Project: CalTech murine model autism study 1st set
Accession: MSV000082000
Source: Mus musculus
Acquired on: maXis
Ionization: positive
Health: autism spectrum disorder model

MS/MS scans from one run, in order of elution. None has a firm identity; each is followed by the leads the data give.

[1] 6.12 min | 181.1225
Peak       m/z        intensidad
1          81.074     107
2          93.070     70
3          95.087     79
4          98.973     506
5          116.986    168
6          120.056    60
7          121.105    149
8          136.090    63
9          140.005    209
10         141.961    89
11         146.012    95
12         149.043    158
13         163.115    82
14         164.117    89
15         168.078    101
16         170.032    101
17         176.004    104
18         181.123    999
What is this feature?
Ion C11H17O2+, likely [M+H]+ of C11H16O2; structure open. Much of the strong signal is not assigned to this ion.

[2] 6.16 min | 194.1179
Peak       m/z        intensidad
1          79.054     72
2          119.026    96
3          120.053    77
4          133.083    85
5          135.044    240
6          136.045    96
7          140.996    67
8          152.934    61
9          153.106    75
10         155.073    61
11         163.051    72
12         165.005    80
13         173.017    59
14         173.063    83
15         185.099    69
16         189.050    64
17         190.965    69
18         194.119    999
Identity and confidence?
Neutral losses: C3H9N to 135.044. Low-mass fragments fit 79.054 C6H7+. No formula scored well. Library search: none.

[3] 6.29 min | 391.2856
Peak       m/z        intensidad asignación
1          119.084    121        C9H11+
2          131.003    108
3          133.105    130
4          135.116    115        C10H15+
5          161.136    110
6          165.128    123
7          173.136    119
8          177.131    93
9          193.124    101
10         213.163    108        C16H21+
11         227.178    192        C17H23+
12         327.134    95
13         337.255    229
14         350.147    112
15         355.263    999        C24H35O2+ (2 H2O lost)
16         356.262    106
17         373.273    635        C24H37O3+ (H2O lost)
18         374.272    104
Which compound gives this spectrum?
Ion C24H39O4+, likely [M+H]+ of C24H38O4; structure open. Likely class: Steroids and steroid derivatives.

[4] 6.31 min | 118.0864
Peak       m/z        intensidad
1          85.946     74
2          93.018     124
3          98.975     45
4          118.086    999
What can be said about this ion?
Composition C5H12NO2+; not identified further.

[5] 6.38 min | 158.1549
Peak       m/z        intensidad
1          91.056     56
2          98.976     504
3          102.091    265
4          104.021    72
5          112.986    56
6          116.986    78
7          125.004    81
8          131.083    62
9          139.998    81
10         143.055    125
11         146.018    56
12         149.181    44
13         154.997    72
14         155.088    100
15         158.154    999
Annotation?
Tentative composition C9H20NO+. A better scan would help confirm this.

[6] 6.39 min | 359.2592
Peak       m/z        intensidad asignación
1          145.098    85
2          190.167    53
3          199.153    165
4          213.165    104
5          225.228    55
6          239.182    75
7          240.194    53
8          247.165    53
9          266.204    53
10         279.245    53
11         310.005    54
12         314.941    58
13         323.239    117
14         341.198    61
15         341.249    999        C23H33O2+ (H2O lost)
16         342.251    141
17         357.208    53
18         359.259    327        C23H35O3+ (precursor)
What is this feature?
Tentative composition C23H35O3+.

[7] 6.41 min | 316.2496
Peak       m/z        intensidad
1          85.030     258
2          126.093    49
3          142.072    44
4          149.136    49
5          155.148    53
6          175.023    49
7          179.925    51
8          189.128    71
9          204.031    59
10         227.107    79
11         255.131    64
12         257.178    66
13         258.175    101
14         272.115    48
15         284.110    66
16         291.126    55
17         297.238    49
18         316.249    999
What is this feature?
Tentative composition C17H34NO4+. A better scan would help confirm this.

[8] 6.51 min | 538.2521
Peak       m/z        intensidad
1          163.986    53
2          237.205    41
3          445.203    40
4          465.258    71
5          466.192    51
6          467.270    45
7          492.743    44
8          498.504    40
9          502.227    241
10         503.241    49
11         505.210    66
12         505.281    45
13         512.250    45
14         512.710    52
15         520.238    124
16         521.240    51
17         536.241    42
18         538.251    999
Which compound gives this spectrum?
Neutral losses: H2O to 520.238. No formula scored well. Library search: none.

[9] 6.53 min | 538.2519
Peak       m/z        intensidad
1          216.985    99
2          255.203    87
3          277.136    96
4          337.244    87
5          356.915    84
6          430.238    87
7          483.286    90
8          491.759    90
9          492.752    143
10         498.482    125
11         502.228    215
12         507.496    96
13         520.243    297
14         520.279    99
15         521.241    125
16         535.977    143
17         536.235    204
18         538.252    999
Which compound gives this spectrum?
Neutral losses: 2 H2O to 502.228. Candidate ion formulas, none certain: C27H35F3N3O5+ (score 0.12, explains 44%). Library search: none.

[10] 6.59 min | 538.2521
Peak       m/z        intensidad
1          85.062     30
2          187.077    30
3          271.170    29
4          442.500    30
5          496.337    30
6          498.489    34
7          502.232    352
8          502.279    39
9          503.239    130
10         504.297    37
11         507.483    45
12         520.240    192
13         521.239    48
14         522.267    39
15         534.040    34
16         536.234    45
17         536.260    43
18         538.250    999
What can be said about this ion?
Neutral losses: H2O to 520.240, 2 H2O to 502.232. Candidate ion formulas, none certain: C27H35F3N3O5+ (score 0.11, explains 54%). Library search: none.

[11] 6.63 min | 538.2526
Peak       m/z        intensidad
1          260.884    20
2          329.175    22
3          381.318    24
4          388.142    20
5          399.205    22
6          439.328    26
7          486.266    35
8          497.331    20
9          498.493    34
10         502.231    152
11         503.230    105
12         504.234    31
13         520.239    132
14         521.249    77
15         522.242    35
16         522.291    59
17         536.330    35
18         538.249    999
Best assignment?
Neutral losses: H2O to 520.239, 2 H2O to 502.231. Candidate ion formulas, none certain: C30H34F2N3O4+ (score 0.11, explains 45%); C27H35F3N3O5+ (score 0.08, explains 45%). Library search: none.

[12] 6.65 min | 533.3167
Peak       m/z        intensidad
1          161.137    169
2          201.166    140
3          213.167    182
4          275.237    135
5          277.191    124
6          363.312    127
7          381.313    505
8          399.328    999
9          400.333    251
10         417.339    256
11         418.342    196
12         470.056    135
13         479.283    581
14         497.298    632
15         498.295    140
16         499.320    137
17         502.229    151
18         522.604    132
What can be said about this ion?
Composition C27H49O8S+; not identified further. A better scan would help confirm this.

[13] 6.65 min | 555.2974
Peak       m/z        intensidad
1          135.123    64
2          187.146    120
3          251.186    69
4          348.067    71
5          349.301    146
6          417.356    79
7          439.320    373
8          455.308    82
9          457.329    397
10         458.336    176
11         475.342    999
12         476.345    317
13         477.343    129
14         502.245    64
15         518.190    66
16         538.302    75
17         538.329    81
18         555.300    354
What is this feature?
Composition C27H48NaO8S+; not identified further.

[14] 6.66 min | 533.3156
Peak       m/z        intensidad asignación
1          213.162    66         C16H21+
2          255.211    77
3          363.305    100        C24H43S+
4          381.317    335        C24H45OS+
5          382.317    140
6          399.327    478        C24H47O2S+
7          400.330    199
8          401.337    63
9          417.335    311
10         479.283    633        C27H43O5S+ (3 H2O lost)
11         480.259    62
12         480.289    119        C27H44O5S+•
13         481.277    100
14         497.295    999        C27H45O6S+ (2 H2O lost)
15         498.301    217
16         515.300    90         C27H47O7S+ (H2O lost)
17         516.305    62
18         533.319    101
What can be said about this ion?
Tentatively 5b-Cyprinol sulfate, CC(CCCC(CO)COS(=O)(=O)O)C1CCC2C3C(O)CC4CC(O)CCC4(C)C3CC(O)C12C or a related isomer (C27H48O8S, [M+H]+). Likely class: Steroids and steroid derivatives.

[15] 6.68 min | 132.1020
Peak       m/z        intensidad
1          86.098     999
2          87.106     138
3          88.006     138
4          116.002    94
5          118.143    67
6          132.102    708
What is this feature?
Composition C6H14NO2+; not identified further.

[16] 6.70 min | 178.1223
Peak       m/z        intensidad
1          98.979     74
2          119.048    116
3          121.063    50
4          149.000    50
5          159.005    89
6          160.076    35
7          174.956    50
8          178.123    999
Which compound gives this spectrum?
Tentative composition C11H16NO+.

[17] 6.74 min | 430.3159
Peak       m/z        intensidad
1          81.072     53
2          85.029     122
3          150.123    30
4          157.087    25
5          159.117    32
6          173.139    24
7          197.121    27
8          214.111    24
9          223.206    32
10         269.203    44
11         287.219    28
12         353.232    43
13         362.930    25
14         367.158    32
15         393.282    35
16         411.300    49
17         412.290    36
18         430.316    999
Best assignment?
Low-mass fragments fit 159.117 C12H15+, 85.029 C4H5O2+. No formula scored well. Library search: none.

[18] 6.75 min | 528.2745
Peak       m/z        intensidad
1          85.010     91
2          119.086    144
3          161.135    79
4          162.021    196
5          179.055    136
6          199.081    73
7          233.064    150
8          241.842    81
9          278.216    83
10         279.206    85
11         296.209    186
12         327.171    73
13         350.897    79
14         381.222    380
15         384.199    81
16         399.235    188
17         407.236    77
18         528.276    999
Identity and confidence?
Low-mass fragments fit 119.086 C9H11+. No formula scored well. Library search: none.

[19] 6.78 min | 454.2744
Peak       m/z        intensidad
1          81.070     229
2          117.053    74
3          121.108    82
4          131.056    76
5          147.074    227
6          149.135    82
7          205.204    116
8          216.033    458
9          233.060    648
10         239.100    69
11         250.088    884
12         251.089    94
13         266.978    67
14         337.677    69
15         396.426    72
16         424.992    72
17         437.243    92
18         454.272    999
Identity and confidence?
Low-mass fragments fit 81.070 C6H9+. No formula scored well. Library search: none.

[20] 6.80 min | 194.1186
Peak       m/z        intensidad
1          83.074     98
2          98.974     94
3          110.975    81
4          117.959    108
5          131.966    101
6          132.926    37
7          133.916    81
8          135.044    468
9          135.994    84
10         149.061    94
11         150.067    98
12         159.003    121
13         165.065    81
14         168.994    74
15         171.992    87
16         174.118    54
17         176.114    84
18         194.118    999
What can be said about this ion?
Composition C11H16NO2+; not identified further. A better scan would help confirm this.

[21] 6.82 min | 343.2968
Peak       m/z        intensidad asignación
1          80.951     56
2          95.085     63         C7H11+
3          99.987     58
4          123.038    71
5          147.076    58         C5H11N2O3+
6          151.147    58         C11H19+
7          165.126    67         C11H17O+
8          193.941    54
9          199.152    63
10         221.037    56
11         240.003    96
12         240.200    131
13         240.232    999        C15H30NO+
14         241.234    202
15         285.101    65
16         294.934    54
17         341.162    86
18         343.296    461        C19H39N2O3+ (precursor)
Identity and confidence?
Tentative composition C19H39N2O3+. Likely class: Carboxylic acids and derivatives.

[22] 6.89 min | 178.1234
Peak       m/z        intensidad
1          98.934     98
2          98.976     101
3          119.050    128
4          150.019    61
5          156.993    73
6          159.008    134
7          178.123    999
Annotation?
Tentative composition C11H16NO+. A better scan would help confirm this.

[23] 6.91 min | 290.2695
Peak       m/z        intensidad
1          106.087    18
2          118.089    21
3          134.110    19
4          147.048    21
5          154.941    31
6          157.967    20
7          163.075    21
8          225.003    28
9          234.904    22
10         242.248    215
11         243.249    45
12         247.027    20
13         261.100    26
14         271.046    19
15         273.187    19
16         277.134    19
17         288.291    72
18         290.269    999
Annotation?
Tentative composition C16H36NO3+. A better scan would help confirm this.

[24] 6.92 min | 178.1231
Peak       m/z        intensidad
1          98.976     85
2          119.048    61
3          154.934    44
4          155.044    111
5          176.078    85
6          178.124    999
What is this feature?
Tentative composition C11H16NO+. A better scan would help confirm this.

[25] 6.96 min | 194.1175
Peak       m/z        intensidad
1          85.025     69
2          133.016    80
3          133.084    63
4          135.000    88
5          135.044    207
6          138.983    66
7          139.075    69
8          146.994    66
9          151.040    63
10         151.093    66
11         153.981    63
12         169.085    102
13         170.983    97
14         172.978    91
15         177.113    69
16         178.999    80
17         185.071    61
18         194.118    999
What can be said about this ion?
Tentative composition C11H16NO2+.
